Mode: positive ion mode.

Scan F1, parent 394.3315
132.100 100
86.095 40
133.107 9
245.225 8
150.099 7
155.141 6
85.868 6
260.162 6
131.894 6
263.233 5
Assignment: The ion is C24H44NO3+. A better scan would help confirm this. Much of the strong signal is not assigned to this ion. tR 7.3 min.

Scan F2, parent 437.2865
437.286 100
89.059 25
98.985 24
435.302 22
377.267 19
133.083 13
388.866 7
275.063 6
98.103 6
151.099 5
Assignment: Ion formula probably C23H42NaO6+. A better scan would help confirm this. tR 7.3 min.

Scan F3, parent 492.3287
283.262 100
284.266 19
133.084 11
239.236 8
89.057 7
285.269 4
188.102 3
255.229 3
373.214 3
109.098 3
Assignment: Ion formula probably C28H46NO6+. A better scan would help confirm this. (p = 0.83). tR 7.4 min.
Peaks: 283.262 = C18H35O2+ | 239.236 = C16H31O+

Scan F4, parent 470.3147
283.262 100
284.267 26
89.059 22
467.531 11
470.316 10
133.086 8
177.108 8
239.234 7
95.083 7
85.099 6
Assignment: By mass alone: 89.059 C4H9O2+. Often a marker: 89.059 (polyethylene glycol unit); isomers are possible. tR 7.4 min.

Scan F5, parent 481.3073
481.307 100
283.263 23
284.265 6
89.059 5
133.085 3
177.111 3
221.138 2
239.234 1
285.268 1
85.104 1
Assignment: Ion formula probably C29H46KO3+. Another ion of the same compound would help confirm this. (p = 0.68). tR 7.4 min.
Peaks: 481.307 = C29H46KO3+ (precursor) | 283.263 = C18H35O2+

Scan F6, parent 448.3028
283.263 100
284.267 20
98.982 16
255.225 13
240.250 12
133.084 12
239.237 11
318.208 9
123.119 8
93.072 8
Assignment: Ion formula probably C26H42NO5+. A better scan would help confirm this. (p = 0.81). tR 7.4 min.
Peaks: 318.208 = C19H28NO3+ | 283.263 = C18H35O2+ | 239.237 = C16H31O+

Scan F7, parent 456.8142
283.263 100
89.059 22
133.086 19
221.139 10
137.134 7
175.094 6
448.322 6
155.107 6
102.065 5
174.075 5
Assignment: By mass alone: 155.107 C9H15O2+, 89.059 C4H9O2+. Often a marker: 89.059 (polyethylene glycol unit); isomers are possible. tR 7.4 min.

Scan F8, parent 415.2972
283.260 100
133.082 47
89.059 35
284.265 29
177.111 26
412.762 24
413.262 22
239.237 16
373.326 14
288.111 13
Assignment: By mass alone: 89.059 C4H9O2+. Often a marker: 89.059 (polyethylene glycol unit); isomers are possible. tR 7.5 min.

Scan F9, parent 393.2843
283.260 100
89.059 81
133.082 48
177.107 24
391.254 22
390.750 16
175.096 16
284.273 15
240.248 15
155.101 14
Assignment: By mass alone: 89.059 C4H9O2+. Often a marker: 89.059 (polyethylene glycol unit); isomers are possible. tR 7.5 min.

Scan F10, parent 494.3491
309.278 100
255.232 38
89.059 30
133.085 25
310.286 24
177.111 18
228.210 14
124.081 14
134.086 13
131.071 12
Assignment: Ion formula probably C28H48NO6+. A better scan would help confirm this. (p = 0.77). tR 7.5 min.
Peaks: 309.278 = C20H37O2+ | 255.232 = C16H31O2+

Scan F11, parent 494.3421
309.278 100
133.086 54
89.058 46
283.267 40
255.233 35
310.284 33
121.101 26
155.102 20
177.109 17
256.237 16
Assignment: Ion formula probably C26H49NNaO6+. A better scan would help confirm this. tR 7.5 min.

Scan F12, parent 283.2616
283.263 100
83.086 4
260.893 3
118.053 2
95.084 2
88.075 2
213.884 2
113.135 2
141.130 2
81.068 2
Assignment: The ion is C18H35O2+. A better scan would help confirm this. tR 7.5 min.

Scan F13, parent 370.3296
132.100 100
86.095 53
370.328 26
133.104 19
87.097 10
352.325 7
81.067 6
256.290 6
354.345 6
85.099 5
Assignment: The ion is C22H44NO3+. A better scan would help confirm this. Much of the strong signal is not assigned to this ion. tR 7.6 min.

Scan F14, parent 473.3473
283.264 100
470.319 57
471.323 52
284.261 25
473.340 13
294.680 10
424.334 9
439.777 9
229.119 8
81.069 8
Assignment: Ion formula probably C26H49O7+. Another ion of the same compound would help confirm this. Much of the strong signal is not assigned to this ion. tR 7.6 min.

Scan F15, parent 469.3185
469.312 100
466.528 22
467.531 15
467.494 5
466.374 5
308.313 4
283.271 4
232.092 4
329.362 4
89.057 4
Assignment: Not annotated. tR 7.6 min.

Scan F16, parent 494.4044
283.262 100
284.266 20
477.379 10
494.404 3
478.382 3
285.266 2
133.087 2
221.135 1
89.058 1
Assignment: The ion is C26H56NO7+. Much of the strong signal is not assigned to this ion. tR 7.6 min.

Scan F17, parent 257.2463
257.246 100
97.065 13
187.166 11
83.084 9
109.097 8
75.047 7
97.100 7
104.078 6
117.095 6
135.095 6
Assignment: Likely formula C16H32O2 ([M+H]+, ion C16H33O2+). tR 7.7 min.

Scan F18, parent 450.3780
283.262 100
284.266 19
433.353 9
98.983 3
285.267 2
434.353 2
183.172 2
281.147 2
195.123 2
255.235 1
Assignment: The ion is C24H52NO6+. Much of the strong signal is not assigned to this ion. tR 7.7 min.

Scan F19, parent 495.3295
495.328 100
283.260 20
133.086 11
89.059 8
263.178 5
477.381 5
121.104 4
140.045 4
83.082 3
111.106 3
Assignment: Ion formula probably C28H47O7+. A better scan would help confirm this. tR 7.7 min.

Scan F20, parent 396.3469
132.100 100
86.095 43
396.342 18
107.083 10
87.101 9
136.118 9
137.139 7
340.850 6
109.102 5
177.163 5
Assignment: The ion is C24H46NO3+. A better scan would help confirm this. Much of the strong signal is not assigned to this ion. tR 7.7 min.

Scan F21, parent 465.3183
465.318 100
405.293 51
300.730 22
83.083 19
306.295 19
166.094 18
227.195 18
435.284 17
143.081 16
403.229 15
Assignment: Ion formula probably C27H45O6+. A better scan would help confirm this. Much of the strong signal is not assigned to this ion. tR 7.7 min.

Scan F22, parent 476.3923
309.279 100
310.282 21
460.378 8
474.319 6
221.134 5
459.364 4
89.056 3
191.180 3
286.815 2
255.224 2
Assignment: Ion formula probably C26H54NO6+. A better scan would help confirm this. Much of the strong signal is not assigned to this ion. tR 7.7 min.

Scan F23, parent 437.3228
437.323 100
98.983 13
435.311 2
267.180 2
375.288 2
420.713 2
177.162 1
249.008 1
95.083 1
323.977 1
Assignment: Ion formula probably C24H46NaO5+. Another ion of the same compound would help confirm this. (p = 0.64). tR 7.8 min.

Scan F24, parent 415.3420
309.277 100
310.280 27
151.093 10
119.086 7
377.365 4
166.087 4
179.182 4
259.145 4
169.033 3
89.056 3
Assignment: Tentatively 2-[2-(2-hydroxyethoxy)ethoxy]ethyl (Z)-octadec-9-enoate, CCCCCCCCC=CCCCCCCCC(=O)OCCOCCOCCO or a related isomer (C24H46O5, [M+H]+). Likely class: Fatty Acyls. A better scan would help confirm this. (p = 0.55). tR 7.8 min.
Peaks: 309.277 = C20H37O2+ | 119.086 = C9H11+
Candidates for C24H46O5 [M+H]+, with the chance of each: 2-[2-(2-hydroxyethoxy)ethoxy]ethyl (Z)-octadec-9-enoate, CCCCCCCCC=CCCCCCCCC(=O)OCCOCCOCCO: 55% | something else: 45%

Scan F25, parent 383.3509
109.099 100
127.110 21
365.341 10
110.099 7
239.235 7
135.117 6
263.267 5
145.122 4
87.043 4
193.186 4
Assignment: The ion is C24H47O3+. A better scan would help confirm this. Much of the strong signal is not assigned to this ion. tR 7.9 min.

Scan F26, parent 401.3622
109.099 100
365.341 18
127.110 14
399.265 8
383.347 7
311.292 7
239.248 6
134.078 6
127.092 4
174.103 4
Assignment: The ion is C24H49O4+. Another ion of the same compound would help confirm this. Much of the strong signal is not assigned to this ion. tR 7.9 min.

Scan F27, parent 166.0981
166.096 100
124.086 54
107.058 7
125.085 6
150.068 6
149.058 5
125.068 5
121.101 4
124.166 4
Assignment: Likely formula C8H11N3O ([M+H]+, ion C8H12N3O+). A better scan would help confirm this. (p = 0.80). tR 7.9 min.
Peaks: 166.096 = C8H12N3O+ (precursor) | 124.086 = C6H10N3+ loss of C2H2O
Candidates for C8H11N3O [M+H]+, with the chance of each: N-(2,5-dimethylpyrimidin-4-yl)acetamide, CC(=O)Nc1nc(C)ncc1C (in silico): 7% | CC(=O)Nc1cnc(C)nc1C (in silico): 3% | CC(=O)Nc1nc(C)cnc1C (in silico): 3% | something else: 87%

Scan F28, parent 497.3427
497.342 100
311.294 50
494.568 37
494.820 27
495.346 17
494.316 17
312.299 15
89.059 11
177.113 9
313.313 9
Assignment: Ion formula probably C26H50NaO7+. Another ion of the same compound would help confirm this. tR 7.9 min.

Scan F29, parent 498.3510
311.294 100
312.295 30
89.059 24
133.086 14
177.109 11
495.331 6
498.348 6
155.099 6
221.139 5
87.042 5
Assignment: By mass alone: 89.059 C4H9O2+. Often a marker: 89.059 (polyethylene glycol unit); isomers are possible. tR 7.9 min.

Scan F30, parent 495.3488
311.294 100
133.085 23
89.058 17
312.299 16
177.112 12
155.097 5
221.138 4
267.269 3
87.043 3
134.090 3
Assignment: Ion formula probably C32H47O4+. A better scan would help confirm this. (p = 0.68). tR 7.9 min.
Peaks: 311.294 = C20H39O2+

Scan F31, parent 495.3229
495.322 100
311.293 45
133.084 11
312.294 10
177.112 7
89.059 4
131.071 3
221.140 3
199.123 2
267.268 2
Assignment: By mass alone: 131.071 C6H11O3+, 89.059 C4H9O2+. tR 7.9 min.

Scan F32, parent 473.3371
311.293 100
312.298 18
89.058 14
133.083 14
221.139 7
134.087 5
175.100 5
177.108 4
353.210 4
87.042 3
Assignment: Tentatively Phylloquinone, CC(=CCC1=C(C)C(=O)c2ccccc2C1=O)CCCC(C)CCCC(C)CCCC(C)C or a related isomer (C31H46O2, [M+Na]+). A better scan would help confirm this. (p = 0.50). tR 8.0 min.
Peaks: 311.293 = C20H39O2+
Candidates for C31H46O2 [M+Na]+, with the chance of each: Phylloquinone, CC(=CCC1=C(C)C(=O)c2ccccc2C1=O)CCCC(C)CCCC(C)CCCC(C)C: 50% | something else: 50%

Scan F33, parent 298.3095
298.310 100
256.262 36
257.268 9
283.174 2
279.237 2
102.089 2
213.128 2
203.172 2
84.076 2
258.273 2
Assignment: Likely formula C19H39NO ([M+H]+, ion C19H40NO+). A better scan would help confirm this. (p = 0.74). tR 8.0 min.
Peaks: 298.310 = C19H40NO+ (precursor) | 256.262 = C16H34NO+ loss of C3H6
Candidates for C19H39NO [M+H]+, with the chance of each: Hexadecanoic acid propylamide, CCCCCCCCCCCCCCCC(=O)NCCC: 26% | Palmitoylisopropylamide, CCCCCCCCCCCCCCCC(=O)NC(C)C: 6% | something else: 68%

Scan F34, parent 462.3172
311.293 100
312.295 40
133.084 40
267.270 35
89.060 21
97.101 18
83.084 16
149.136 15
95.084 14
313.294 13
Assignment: By mass alone: 97.101 C7H13+, 89.060 C4H9O2+. Often a marker: 89.060 (polyethylene glycol unit); isomers are possible. tR 8.0 min.

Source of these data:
Organism or sample type: Homo sapiens
Acquired on: maXis impact HD
Extract: 90% ethanol-water
Method: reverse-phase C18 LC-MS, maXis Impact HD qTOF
Material: stool (fecal swab)
Study: American Gut Phase 1 - Metabolomics
